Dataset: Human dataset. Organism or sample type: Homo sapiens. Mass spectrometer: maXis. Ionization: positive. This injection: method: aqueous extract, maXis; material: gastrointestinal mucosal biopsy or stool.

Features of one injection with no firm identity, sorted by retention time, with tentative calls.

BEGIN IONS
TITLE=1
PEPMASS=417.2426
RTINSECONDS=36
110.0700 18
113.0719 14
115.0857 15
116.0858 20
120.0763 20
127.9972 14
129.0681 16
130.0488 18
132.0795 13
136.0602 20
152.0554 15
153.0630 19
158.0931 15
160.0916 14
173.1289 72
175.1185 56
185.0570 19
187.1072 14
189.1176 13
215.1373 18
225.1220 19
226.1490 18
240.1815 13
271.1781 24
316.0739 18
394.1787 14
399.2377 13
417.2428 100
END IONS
Ion C17H33N6O6+, likely [M+H]+ of C17H32N6O6; structure open. This scan alone may not settle the call.

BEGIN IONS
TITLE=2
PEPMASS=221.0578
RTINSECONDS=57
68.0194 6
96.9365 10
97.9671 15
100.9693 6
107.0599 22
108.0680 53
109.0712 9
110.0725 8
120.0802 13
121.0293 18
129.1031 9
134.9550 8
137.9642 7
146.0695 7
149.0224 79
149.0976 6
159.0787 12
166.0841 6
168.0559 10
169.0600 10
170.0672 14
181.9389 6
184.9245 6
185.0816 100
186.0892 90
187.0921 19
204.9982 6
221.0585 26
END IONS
Ion C10H10ClN4+, likely [M+H]+ of C10H9ClN4; structure open. This scan alone may not settle the call.
Possible structures for C10H9ClN4 [M+H]+ (probability): 4-N-(6-chloropyridazin-3-yl)benzene-1,4-diamine, Nc1ccc(Nc2ccc(Cl)nn2)cc1: 23% | 4-N-(5-chloropyrimidin-2-yl)benzene-1,4-diamine, Nc1ccc(Nc2ncc(Cl)cn2)cc1: 3% | Nc1ccc(Nc2nccc(Cl)n2)cc1 (in silico): 3% | not listed: 71%

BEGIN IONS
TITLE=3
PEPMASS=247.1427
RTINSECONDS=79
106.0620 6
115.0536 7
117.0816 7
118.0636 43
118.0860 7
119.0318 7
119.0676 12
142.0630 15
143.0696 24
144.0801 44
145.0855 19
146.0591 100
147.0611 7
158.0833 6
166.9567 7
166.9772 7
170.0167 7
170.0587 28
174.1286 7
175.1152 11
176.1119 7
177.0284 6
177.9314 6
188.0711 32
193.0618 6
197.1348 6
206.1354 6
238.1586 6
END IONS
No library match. No confident formula. By mass alone: 144.0801 C10H10N+, 118.0860 C5H12NO2+, 115.0536 C9H7+.

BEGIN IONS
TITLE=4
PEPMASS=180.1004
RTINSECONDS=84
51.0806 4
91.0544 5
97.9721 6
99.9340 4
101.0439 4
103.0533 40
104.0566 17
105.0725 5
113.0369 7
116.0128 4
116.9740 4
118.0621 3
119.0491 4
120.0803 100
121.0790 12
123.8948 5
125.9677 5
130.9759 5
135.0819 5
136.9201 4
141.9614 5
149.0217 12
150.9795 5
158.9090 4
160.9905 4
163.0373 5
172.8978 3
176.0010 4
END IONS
Assigned ions: 103.0533 C8H7+, 91.0544 C7H7+. Tentative composition C10H14NO2+.

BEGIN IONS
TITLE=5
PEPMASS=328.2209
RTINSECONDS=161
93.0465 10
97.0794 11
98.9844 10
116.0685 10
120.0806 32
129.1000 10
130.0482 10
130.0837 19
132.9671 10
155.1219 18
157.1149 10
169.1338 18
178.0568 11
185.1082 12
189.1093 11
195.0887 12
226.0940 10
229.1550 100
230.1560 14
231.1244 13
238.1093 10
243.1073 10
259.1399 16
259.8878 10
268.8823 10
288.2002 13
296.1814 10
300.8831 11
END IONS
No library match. No confident formula.

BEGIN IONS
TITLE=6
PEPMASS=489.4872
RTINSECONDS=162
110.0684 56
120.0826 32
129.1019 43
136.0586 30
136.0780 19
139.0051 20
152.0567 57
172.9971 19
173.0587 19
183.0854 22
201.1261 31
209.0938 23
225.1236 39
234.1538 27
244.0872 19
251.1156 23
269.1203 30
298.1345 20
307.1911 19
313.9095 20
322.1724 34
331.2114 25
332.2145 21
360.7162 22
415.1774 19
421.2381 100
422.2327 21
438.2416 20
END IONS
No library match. No confident formula.

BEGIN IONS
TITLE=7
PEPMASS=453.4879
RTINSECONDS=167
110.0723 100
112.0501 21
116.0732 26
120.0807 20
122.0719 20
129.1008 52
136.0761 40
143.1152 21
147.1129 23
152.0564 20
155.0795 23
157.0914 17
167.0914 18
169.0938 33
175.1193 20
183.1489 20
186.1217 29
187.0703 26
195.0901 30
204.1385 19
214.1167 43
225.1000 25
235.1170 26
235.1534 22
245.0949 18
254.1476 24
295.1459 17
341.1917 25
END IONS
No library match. No confident formula. By mass alone: 136.0761 C8H10NO+.

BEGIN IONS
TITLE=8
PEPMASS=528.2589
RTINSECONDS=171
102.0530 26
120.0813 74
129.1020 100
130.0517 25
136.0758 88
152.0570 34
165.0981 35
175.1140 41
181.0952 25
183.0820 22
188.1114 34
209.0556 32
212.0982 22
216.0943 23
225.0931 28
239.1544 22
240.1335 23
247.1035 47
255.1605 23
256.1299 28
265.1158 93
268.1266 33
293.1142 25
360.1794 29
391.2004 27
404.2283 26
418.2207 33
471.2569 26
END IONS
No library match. No confident formula. By mass alone: 136.0758 C8H10NO+.

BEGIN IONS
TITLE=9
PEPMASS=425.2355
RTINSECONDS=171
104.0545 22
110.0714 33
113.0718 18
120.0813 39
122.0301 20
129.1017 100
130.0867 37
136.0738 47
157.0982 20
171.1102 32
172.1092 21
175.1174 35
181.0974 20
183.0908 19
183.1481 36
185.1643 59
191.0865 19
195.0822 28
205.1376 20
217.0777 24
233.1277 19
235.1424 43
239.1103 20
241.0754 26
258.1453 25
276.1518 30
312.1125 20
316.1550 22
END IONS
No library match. No confident formula. By mass alone: 130.0867 C6H12NO2+, 113.0718 C5H9N2O+.

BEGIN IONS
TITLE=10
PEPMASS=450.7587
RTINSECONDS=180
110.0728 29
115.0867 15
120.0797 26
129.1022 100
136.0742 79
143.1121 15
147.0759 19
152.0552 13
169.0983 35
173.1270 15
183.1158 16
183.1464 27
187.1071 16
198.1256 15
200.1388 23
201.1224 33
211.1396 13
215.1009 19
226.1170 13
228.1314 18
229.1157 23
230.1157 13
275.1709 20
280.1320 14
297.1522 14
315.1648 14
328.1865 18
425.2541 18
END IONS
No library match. No confident formula. By mass alone: 115.0867 C5H11N2O+.

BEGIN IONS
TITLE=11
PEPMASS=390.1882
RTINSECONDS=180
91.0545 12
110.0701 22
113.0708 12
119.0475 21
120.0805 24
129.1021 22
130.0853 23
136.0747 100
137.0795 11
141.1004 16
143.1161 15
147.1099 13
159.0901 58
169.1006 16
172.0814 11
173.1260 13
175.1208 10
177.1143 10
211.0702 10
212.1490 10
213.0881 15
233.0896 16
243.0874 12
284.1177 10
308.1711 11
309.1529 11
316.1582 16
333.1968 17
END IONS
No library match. No confident formula. By mass alone: 169.1006 C13H13+, 113.0708 C5H9N2O+, 91.0545 C7H7+.

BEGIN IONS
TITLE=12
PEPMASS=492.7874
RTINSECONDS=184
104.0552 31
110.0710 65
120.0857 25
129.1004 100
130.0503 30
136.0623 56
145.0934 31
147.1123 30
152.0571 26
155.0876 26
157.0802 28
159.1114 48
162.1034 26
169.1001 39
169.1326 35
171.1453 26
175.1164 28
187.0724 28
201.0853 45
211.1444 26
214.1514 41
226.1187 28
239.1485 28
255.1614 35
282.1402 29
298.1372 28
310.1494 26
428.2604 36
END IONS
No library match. No confident formula. By mass alone: 130.0503 C5H8NO3+.

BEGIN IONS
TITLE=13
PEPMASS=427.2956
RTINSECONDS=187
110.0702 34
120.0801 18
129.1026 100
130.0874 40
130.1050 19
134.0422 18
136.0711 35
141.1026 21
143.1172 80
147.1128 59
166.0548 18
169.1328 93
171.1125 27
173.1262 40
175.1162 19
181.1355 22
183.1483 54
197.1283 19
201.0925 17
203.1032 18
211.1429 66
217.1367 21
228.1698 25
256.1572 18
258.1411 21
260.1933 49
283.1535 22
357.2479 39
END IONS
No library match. No confident formula. By mass alone: 141.1026 C7H13N2O+.

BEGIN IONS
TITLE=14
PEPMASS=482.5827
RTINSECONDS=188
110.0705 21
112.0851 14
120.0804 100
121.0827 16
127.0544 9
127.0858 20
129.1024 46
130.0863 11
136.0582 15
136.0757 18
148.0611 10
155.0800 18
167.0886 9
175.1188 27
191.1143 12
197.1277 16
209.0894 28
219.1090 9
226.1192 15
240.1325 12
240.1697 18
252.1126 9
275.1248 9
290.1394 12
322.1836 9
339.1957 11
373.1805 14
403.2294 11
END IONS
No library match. No confident formula. By mass alone: 130.0863 C6H12NO2+, 127.0544 C10H7+, 110.0705 C5H8N3+.

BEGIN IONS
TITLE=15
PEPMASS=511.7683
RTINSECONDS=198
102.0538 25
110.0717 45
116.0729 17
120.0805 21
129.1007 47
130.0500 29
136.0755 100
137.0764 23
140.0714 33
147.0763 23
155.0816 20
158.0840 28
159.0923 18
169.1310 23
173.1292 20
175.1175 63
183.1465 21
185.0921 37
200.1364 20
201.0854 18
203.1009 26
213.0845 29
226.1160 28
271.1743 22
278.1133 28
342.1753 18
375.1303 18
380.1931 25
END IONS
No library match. No confident formula. By mass alone: 140.0714 C7H10NO2+, 130.0500 C5H8NO3+, 102.0538 C4H8NO2+.
